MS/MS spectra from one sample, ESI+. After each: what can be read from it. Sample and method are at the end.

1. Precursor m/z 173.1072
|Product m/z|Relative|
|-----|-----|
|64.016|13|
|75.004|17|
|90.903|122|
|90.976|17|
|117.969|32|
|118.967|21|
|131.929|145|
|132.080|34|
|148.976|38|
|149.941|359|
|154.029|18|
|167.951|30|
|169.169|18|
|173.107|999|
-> Likely inorganic or metal-containing ion. Estimated probability 0.80. It comes off at 8.1 min.

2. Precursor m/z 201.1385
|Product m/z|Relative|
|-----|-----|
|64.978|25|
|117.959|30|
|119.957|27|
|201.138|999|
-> Best ion formula, uncertain: C13H17N2+. This scan alone may not settle the call. It comes off at 8.1 min.

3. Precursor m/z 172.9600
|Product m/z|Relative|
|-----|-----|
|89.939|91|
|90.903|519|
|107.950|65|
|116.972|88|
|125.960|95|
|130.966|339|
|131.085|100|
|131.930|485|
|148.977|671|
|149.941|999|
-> Likely inorganic or metal-containing ion. Estimated probability 0.80. It comes off at 8.1 min.

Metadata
Species: Rattus norvegicus
MS platform: Q Exactive
Sample: extract: 50% MeOH; setting: site NY; method: C18 reverse phase, positive mode, Q Exactive; material: cecum
Dataset: CMI - SEED - Cecum Metabolomics
